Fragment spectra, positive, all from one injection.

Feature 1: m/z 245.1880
strong, above 20% of base peak:
86.096 [C5H12N+] 245.189 [C12H25N2O3+ precursor]
weak, below 20%:
84.081 [C5H10N+] 87.101 130.085 132.101 [C6H14NO2+] 147.112 [C6H15N2O2+ loss of C6H10O] 156.081 173.132 199.187 201.130
Annotation: Ion C12H25N2O3+, likely [M+H]+ of C12H24N2O3; structure open. A better scan would help confirm this. RT 2.1 min.
Candidates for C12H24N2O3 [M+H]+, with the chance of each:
0.06 Leucylleucine, CC(C)CC(N)C(=O)NC(CC(C)C)C(=O)O
0.04 H-Leu-Ile-OH, CCC(C)C(NC(=O)C(N)CC(C)C)C(=O)O
0.90 something else

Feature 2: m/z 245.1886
strong, above 20% of base peak:
86.096 [C5H12N+] 245.188 [C12H25N2O3+ precursor]
weak, below 20%:
87.099 132.102 [C6H14NO2+] 173.131 [C8H17N2O2+ loss of C4H8O]
Annotation: Tentatively Leucylleucine, CC(C)CC(N)C(=O)NC(CC(C)C)C(=O)O or a related isomer (C12H24N2O3, [M+H]+). Class: Carboxylic acids and derivatives. RT 2.1 min.
Candidates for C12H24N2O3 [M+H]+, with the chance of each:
0.54 Leucylleucine, CC(C)CC(N)C(=O)NC(CC(C)C)C(=O)O
0.05 H-Leu-Ile-OH, CCC(C)C(NC(=O)C(N)CC(C)C)C(=O)O
0.04 H-Ile-Leu-OH, CCC(C)C(N)C(=O)NC(CC(C)C)C(=O)O
0.03 Isoleucylisoleucine, CCC(C)C(N)C(=O)NC(C(=O)O)C(C)CC
0.34 something else

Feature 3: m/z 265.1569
strong, above 20% of base peak:
86.096 [C5H12N+] 120.082 [C8H10N+] 265.157 [C14H21N2O3+ precursor]
weak, below 20%:
104.054 116.073 121.086 129.104 [C6H13N2O+] 143.119 [C7H15N2O+] 147.116 [C11H15+] 175.122 [C11H15N2+ loss of C3H6O3] 233.166
Annotation: Likely Phenylalanylvaline, CC(C)C(NC(=O)C(N)Cc1ccccc1)C(=O)O or a close isomer (C14H20N2O3, [M+H]+). Class: Carboxylic acids and derivatives. RT 2.1 min.
Candidates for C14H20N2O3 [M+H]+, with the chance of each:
0.84 Phenylalanylvaline, CC(C)C(NC(=O)C(N)Cc1ccccc1)C(=O)O
0.16 something else

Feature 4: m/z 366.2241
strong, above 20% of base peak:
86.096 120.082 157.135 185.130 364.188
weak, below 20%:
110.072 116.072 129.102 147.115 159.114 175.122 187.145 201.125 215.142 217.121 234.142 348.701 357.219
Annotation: By mass alone: 120.082 C8H10N+, 116.072 C5H10NO2+, 86.096 C5H12N+. Possible markers: 120.082 (phenylalanine immonium), 86.096 (leucine or isoleucine immonium). Formula: undetermined. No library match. RT 2.2 min.

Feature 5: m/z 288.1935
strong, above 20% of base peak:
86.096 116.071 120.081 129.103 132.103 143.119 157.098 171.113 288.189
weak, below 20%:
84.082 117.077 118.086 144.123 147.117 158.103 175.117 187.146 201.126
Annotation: Candidate ion formulas, none certain: C13H26N3O4+ (score 0.87, explains 79%). Top candidate: [M+H]+ of C13H25N3O4. If C13H26N3O4+: fragments: 201.126 C9H17N2O3+, 187.146 C9H19N2O2+, 171.113 C8H15N2O2+, 157.098 C7H13N2O2+, 147.117 C11H15+, 143.119 C7H15N2O+, 132.103 C6H14NO2+, 129.103 C6H13N2O+, 120.081 C8H10N+, 118.086 C5H12NO2+, 116.071 C5H10NO2+, 86.096 C5H12N+, 84.082 C5H10N+. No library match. RT 2.2 min.

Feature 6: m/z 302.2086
strong, above 20% of base peak:
86.096 [C5H12N+] 116.071 [C5H10NO2+] 120.082 [C8H10N+] 147.115 [C6H15N2O2+] 157.135 [C8H17N2O+] 175.121 185.130 [C9H17N2O2+]
weak, below 20%:
84.080 [C5H10N+] 87.100 129.102 [C6H13N2O+] 155.121 200.141 [C9H18N3O2+] 201.127 261.160 263.160 284.162 285.125 302.211 [C14H28N3O4+ precursor]
Annotation: Ion C14H28N3O4+, likely [M+H]+ of C14H27N3O4; structure open. RT 2.2 min.
Candidates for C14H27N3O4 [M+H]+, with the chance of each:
0.06 Ala-Ile-Val, CCC(C)C(NC(=O)C(C)N)C(=O)NC(C(=O)O)C(C)C
0.04 Ala-Leu-Val, CC(C)CC(NC(=O)C(C)N)C(=O)NC(C(=O)O)C(C)C
0.90 something else

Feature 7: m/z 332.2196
strong, above 20% of base peak:
86.097 [C5H12N+] 157.134 [C8H17N2O+] 173.130 [C8H17N2O2+] 187.146 [C9H19N2O2+] 188.072 201.126 [C9H17N2O3+] 215.140 [C10H19N2O3+] 332.217 [C15H30N3O5+ precursor]
weak, below 20%:
120.081 [C8H10N+] 128.109 129.102 [C6H13N2O+] 136.078 [C8H10NO+] 147.115 [C6H15N2O2+] 185.132 [C14H17+] 202.129 205.101 316.187 [C14H26N3O5+ loss of CH4] 330.202
Annotation: Tentative composition C15H30N3O5+. RT 2.2 min.
Candidates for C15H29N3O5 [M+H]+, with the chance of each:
0.20 Ser-Leu-Leu, CC(C)CC(NC(=O)C(CC(C)C)NC(=O)C(N)CO)C(=O)O
0.08 Ser-Ile-Ile, CCC(C)C(NC(=O)C(NC(=O)C(N)CO)C(C)CC)C(=O)O
0.07 Ser-Ile-Leu, CCC(C)C(NC(=O)C(N)CO)C(=O)NC(CC(C)C)C(=O)O
0.04 Ser-Leu-Ile, CCC(C)C(NC(=O)C(CC(C)C)NC(=O)C(N)CO)C(=O)O
0.61 something else

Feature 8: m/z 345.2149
strong, above 20% of base peak:
86.096 [C5H12N+] 129.103 [C6H13N2O+] 136.077 [C8H10NO+] 141.103 [C7H13N2O+] 175.121 186.125 [C8H16N3O2+] 187.111 200.142 201.126 [C9H17N2O3+] 214.121 215.106 228.137 229.121 [C10H17N2O4+] 327.202 [C15H27N4O4+ loss of H2O] 345.219
weak, below 20%:
84.081 [C5H10N+] 120.081 [C8H10N+] 343.189
Annotation: Tentative composition C15H29N4O5+. A better scan would help confirm this. RT 2.2 min.

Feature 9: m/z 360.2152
strong, above 20% of base peak:
86.097 [C5H12N+] 175.121 201.126 [C9H17N2O3+] 215.141 [C10H19N2O3+] 229.121 360.214 [C16H30N3O6+ precursor]
weak, below 20%:
118.087 [C5H12NO2+] 156.104 [C8H14NO2+] 197.132 [C15H17+] 202.128 214.157 242.154 243.136 [C11H19N2O4+] 244.155 [C12H22NO4+] 246.156 342.205 [C16H28N3O5+ loss of H2O] 358.211 358.712
Annotation: Ion C16H30N3O6+, likely [M+H]+ of C16H29N3O6; structure open. A better scan would help confirm this. RT 2.2 min.

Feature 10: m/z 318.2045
strong, above 20% of base peak:
86.097 [C5H12N+] 116.073 120.082 [C8H10N+] 129.106 143.119 [C7H15N2O+] 159.115 [C7H15N2O2+] 171.115 [C8H15N2O2+] 173.130 [C8H17N2O2+] 175.122 [C11H15N2+] 187.109 [C8H15N2O3+] 201.125 [C9H17N2O3+] 318.206 [C14H28N3O5+ precursor]
weak, below 20%:
84.044 [C4H6NO+] 104.052 127.089 [C6H11N2O+] 147.113 [C6H15N2O2+] 157.136 316.179
Annotation: Tentative composition C14H28N3O5+. A better scan would help confirm this. RT 2.3 min.
Candidates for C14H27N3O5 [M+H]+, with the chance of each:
0.15 Ser-Ile-Val, CCC(C)C(NC(=O)C(N)CO)C(=O)NC(C(=O)O)C(C)C
0.07 Leu-Ser-Val, CC(C)CC(N)C(=O)NC(CO)C(=O)NC(C(=O)O)C(C)C
0.07 Ile-Ser-Val, CCC(C)C(N)C(=O)NC(CO)C(=O)NC(C(=O)O)C(C)C
0.05 Ser-Leu-Val, CC(C)CC(NC(=O)C(N)CO)C(=O)NC(C(=O)O)C(C)C
0.66 something else

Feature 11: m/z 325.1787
strong, above 20% of base peak:
325.178 [C16H25N2O5+ precursor]
weak, below 20%:
86.096 [C5H12N+] 116.072 [C5H10NO2+] 120.081 [C8H10N+] 126.056 [C6H8NO2+] 129.102 [C6H13N2O+] 136.078 147.116 [C11H15+] 175.122 197.131 [C10H17N2O2+] 207.115 [C11H15N2O2+] 211.145 [C11H19N2O2+] 213.163 215.142 225.126 [C11H17N2O3+] 229.155 [C11H21N2O3+ loss of C5H4O2] 272.173 323.203
Annotation: Tentative composition C16H25N2O5+. RT 2.3 min.

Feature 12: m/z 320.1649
strong, above 20% of base peak:
86.096 [C5H12N+] 116.072 [C5H10NO2+] 120.083 [C5H14NS+] 129.104 [C6H13N2O+] 143.119 [C7H15N2O+] 155.083 [C7H11N2O2+] 159.113 [C7H15N2O2+] 171.115 [C8H15N2O2+] 173.130 [C8H17N2O2+] 201.124 [C9H17N2O3+] 263.146 [C11H23N2O3S+ loss of C2H3NO] 286.168 304.174 318.202 320.162 [C13H26N3O4S+ precursor]
weak, below 20%:
104.053 [C4H10NS+] 113.071 [C5H9N2O+] 127.088 [C6H11N2O+]
Annotation: Ion C13H26N3O4S+, likely [M+H]+ of C13H25N3O4S; structure open. RT 2.3 min.
Candidates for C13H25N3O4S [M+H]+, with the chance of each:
0.21 Leu-Gly-Met, CSCCC(NC(=O)CNC(=O)C(N)CC(C)C)C(=O)O
0.11 Gly-Leu-Met, CSCCC(NC(=O)C(CC(C)C)NC(=O)CN)C(=O)O
0.07 Gly-Met-Leu, CSCCC(NC(=O)CN)C(=O)NC(CC(C)C)C(=O)O
0.05 Met-Gly-Leu, CSCCC(N)C(=O)NCC(=O)NC(CC(C)C)C(=O)O
0.04 Gly-Ile-Met, CCC(C)C(NC(=O)CN)C(=O)NC(CCSC)C(=O)O
0.52 something else

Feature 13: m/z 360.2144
strong, above 20% of base peak:
86.096 [C5H12N+] 116.071 [C5H10NO2+] 120.081 [C8H10N+] 129.103 [C6H13N2O+] 197.130 [C10H17N2O2+] 201.126 215.141 [C10H19N2O3+] 228.134 [C10H18N3O3+] 229.122 [C15H17O2+] 243.136 [C11H19N2O4+] 358.202 360.213 [C16H30N3O6+ precursor]
weak, below 20%:
130.088 [C6H12NO2+] 132.103 [C6H14NO2+] 143.118 [C7H15N2O+] 171.115 213.162 [C11H21N2O2+] 242.153
Annotation: Ion C16H30N3O6+, likely [M+H]+ of C16H29N3O6; structure open. RT 2.3 min.

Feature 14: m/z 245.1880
strong, above 20% of base peak:
86.096 [C5H12N+] 245.188 [C12H25N2O3+ precursor]
weak, below 20%:
87.098 132.104 147.113 [C6H15N2O2+ loss of C6H10O] 199.182 [C11H23N2O+ loss of CH2O2]
Annotation: Likely H-Ile-Leu-OH, CCC(C)C(N)C(=O)NC(CC(C)C)C(=O)O or a close isomer (C12H24N2O3, [M+H]+). Class: Carboxylic acids and derivatives. RT 2.3 min.
Candidates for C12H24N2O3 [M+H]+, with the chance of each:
0.30 Leucylleucine, CC(C)CC(N)C(=O)NC(CC(C)C)C(=O)O
0.08 H-Leu-Ile-OH, CCC(C)C(NC(=O)C(N)CC(C)C)C(=O)O
0.06 H-Ile-Leu-OH, CCC(C)C(N)C(=O)NC(CC(C)C)C(=O)O
0.04 Isoleucylisoleucine, CCC(C)C(N)C(=O)NC(C(=O)O)C(C)CC
0.52 something else

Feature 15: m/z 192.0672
strong, above 20% of base peak:
146.061 [C9H8NO+ loss of CH2O2] 192.066 [C10H10NO3+ precursor]
weak, below 20%:
128.050 [C9H6N+ loss of CH2O2 + H2O] 147.064
Annotation: Ion C10H10NO3+, likely [M+H]+ of C10H9NO3; structure open. A better scan would help confirm this. RT 2.3 min.
Candidates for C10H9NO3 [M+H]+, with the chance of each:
0.20 (2-oxo-2,3-dihydro-1H-indol-3-yl)acetic acid, O=C(O)CC1C(O)=Nc2ccccc21
0.06 3-oxo-2,4-dihydro-1H-quinoline-2-carboxylic acid, O=C(O)C1Nc2ccccc2CC1=O
0.03 2-oxo-1,2,3,4-tetrahydroquinoline-4-carboxylic acid, O=C(O)C1CC(O)=Nc2ccccc21
0.03 5-hydroxyindole-3-acetic acid, O=C(O)Cc1c[nH]c2ccc(O)cc12
0.68 something else

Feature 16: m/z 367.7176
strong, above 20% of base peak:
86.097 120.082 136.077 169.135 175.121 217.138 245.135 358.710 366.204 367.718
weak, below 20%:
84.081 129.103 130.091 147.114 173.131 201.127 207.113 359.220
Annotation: By mass alone: 120.082 C8H10N+, 86.097 C5H12N+, 84.081 C5H10N+. Possible markers: 120.082 (phenylalanine immonium), 86.097 (leucine or isoleucine immonium). Formula: undetermined. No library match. RT 2.4 min.

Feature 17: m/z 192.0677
strong, above 20% of base peak:
146.061 [C9H8NO+ loss of CH2O2] 192.068 [C10H10NO3+ precursor]
weak, below 20%:
128.051 [C9H6N+ loss of CH2O2 + H2O] 132.045 [C8H6NO+ loss of C2H4O2] 147.065 170.105
Annotation: Likely (2-oxo-2,3-dihydro-1H-indol-3-yl)acetic acid, O=C(O)CC1C(O)=Nc2ccccc21 (C10H9NO3, [M+H]+). A better scan would help confirm this. RT 2.4 min.
Candidates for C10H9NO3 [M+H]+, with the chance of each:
0.82 (2-oxo-2,3-dihydro-1H-indol-3-yl)acetic acid, O=C(O)CC1C(O)=Nc2ccccc21
0.18 something else

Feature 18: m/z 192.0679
strong, above 20% of base peak:
146.062 [C9H8NO+ loss of CH2O2] 192.068 [C10H10NO3+ precursor]
weak, below 20%:
128.051 [C9H6N+ loss of CH2O2 + H2O] 147.077 163.075
Annotation: Ion C10H10NO3+, likely [M+H]+ of C10H9NO3; structure open. A better scan would help confirm this. RT 2.4 min.
Candidates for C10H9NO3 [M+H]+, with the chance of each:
0.20 (2-oxo-2,3-dihydro-1H-indol-3-yl)acetic acid, O=C(O)CC1C(O)=Nc2ccccc21
0.06 3-oxo-2,4-dihydro-1H-quinoline-2-carboxylic acid, O=C(O)C1Nc2ccccc2CC1=O
0.03 2-oxo-1,2,3,4-tetrahydroquinoline-4-carboxylic acid, O=C(O)C1CC(O)=Nc2ccccc21
0.03 5-hydroxyindole-3-acetic acid, O=C(O)Cc1c[nH]c2ccc(O)cc12
0.68 something else

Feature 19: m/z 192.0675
strong, above 20% of base peak:
146.062 [C9H8NO+ loss of CH2O2] 192.067 [C10H10NO3+ precursor]
weak, below 20%:
128.050 [C9H6N+ loss of CH2O2 + H2O] 132.046 [C8H6NO+ loss of C2H4O2] 147.066 174.057 [C10H8NO2+ loss of H2O]
Annotation: [M+H]+ of C10H9NO3; best candidate, uncertain: (2-oxo-2,3-dihydro-1H-indol-3-yl)acetic acid, O=C(O)CC1C(O)=Nc2ccccc21. A better scan would help confirm this. RT 2.4 min.
Candidates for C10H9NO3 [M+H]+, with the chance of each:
0.69 (2-oxo-2,3-dihydro-1H-indol-3-yl)acetic acid, O=C(O)CC1C(O)=Nc2ccccc21
0.03 4-hydroxy-1,2-dihydroquinoline-2-carboxylic acid, O=C(O)C1C=C(O)c2ccccc2N1
0.28 something else

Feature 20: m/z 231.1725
strong, above 20% of base peak:
86.095 [C5H12N+] 118.086 [C5H12NO2+] 120.080 [C8H10N+] 222.134 231.173 [C11H23N2O3+ precursor]
weak, below 20%:
113.113 123.889 137.097 [C9H13O+ loss of C2H10N2O2] 144.079 152.070 175.122 184.098 185.135 192.062 212.127 216.138 220.033 220.061
Annotation: Ion C11H23N2O3+, likely [M+H]+ of C11H22N2O3; structure open. A better scan would help confirm this. RT 2.4 min.

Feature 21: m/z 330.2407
strong, above 20% of base peak:
86.096 [C5H12N+] 185.167 [C10H21N2O+] 213.162 [C11H21N2O2+] 328.225 330.240 [C16H32N3O4+ precursor]
weak, below 20%:
120.083 [C8H10N+] 129.103 [C6H13N2O+] 136.077 [C8H10NO+] 169.135 [C9H17N2O+] 175.120 186.170 197.131 [C10H17N2O2+] 199.181 [C11H23N2O+] 201.124 [C9H17N2O3+] 214.166 215.141 [C10H19N2O3+] 217.155 [C10H21N2O3+] 231.172 [C11H23N2O3+ loss of C5H9NO]
Annotation: Tentatively Ile-Val-Val, CCC(C)C(N)C(=O)NC(C(=O)NC(C(=O)O)C(C)C)C(C)C or a related isomer (C16H31N3O4, [M+H]+). RT 2.4 min.
Candidates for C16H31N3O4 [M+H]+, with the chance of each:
0.08 Ile-Val-Val, CCC(C)C(N)C(=O)NC(C(=O)NC(C(=O)O)C(C)C)C(C)C
0.06 Leu-Val-Val, CC(C)CC(N)C(=O)NC(C(=O)NC(C(=O)O)C(C)C)C(C)C
0.86 something else

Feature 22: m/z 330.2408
strong, above 20% of base peak:
86.096 [C5H12N+] 120.081 [C8H10N+] 185.167 [C10H21N2O+] 213.162 [C11H21N2O2+] 330.242 [C16H32N3O4+ precursor]
weak, below 20%:
129.104 [C6H13N2O+] 136.077 [C8H10NO+] 143.122 147.114 [C6H15N2O2+] 169.137 171.151 [C9H19N2O+] 175.118 197.131 [C10H17N2O2+] 199.141 231.170 [C11H23N2O3+ loss of C5H9NO] 244.168 328.153 328.221
Annotation: Tentatively Ile-Val-Val, CCC(C)C(N)C(=O)NC(C(=O)NC(C(=O)O)C(C)C)C(C)C or a related isomer (C16H31N3O4, [M+H]+). RT 2.4 min.
Candidates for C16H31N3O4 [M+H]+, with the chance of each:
0.08 Ile-Val-Val, CCC(C)C(N)C(=O)NC(C(=O)NC(C(=O)O)C(C)C)C(C)C
0.06 Leu-Val-Val, CC(C)CC(N)C(=O)NC(C(=O)NC(C(=O)O)C(C)C)C(C)C
0.86 something else

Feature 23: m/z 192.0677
strong, above 20% of base peak:
146.062 [C9H8NO+ loss of CH2O2] 174.057 [C10H8NO2+ loss of H2O] 192.068 [C10H10NO3+ precursor]
weak, below 20%:
120.081 [C8H10N+ loss of C2O3] 128.051 [C9H6N+ loss of CH2O2 + H2O] 147.064
Annotation: Likely (2-oxo-2,3-dihydro-1H-indol-3-yl)acetic acid, O=C(O)CC1C(O)=Nc2ccccc21 (C10H9NO3, [M+H]+). Class: Indoles and derivatives. RT 2.4 min.
Candidates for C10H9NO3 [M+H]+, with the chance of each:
0.78 (2-oxo-2,3-dihydro-1H-indol-3-yl)acetic acid, O=C(O)CC1C(O)=Nc2ccccc21
0.03 4-hydroxy-1,2-dihydroquinoline-2-carboxylic acid, O=C(O)C1C=C(O)c2ccccc2N1
0.19 something else

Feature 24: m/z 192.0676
strong, above 20% of base peak:
146.061 [C9H8NO+ loss of CH2O2] 174.057 [C10H8NO2+ loss of H2O] 192.068 [C10H10NO3+ precursor]
weak, below 20%:
120.082 [C8H10N+ loss of C2O3] 128.050 [C9H6N+ loss of CH2O2 + H2O] 147.065 175.060
Annotation: Likely (2-oxo-2,3-dihydro-1H-indol-3-yl)acetic acid, O=C(O)CC1C(O)=Nc2ccccc21 (C10H9NO3, [M+H]+). Class: Indoles and derivatives. RT 2.5 min.
Candidates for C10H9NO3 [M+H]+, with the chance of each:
0.78 (2-oxo-2,3-dihydro-1H-indol-3-yl)acetic acid, O=C(O)CC1C(O)=Nc2ccccc21
0.03 4-hydroxy-1,2-dihydroquinoline-2-carboxylic acid, O=C(O)C1C=C(O)c2ccccc2N1
0.19 something else

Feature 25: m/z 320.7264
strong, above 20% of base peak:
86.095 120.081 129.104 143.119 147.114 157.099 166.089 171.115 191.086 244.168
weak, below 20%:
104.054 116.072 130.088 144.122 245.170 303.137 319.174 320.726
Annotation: By mass alone: 116.072 C5H10NO2+, 86.095 C5H12N+. Possible markers: 86.095 (leucine or isoleucine immonium). Formula: undetermined. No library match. RT 2.5 min.

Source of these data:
Organism: Mus musculus
Mass spectrometer: maXis
Study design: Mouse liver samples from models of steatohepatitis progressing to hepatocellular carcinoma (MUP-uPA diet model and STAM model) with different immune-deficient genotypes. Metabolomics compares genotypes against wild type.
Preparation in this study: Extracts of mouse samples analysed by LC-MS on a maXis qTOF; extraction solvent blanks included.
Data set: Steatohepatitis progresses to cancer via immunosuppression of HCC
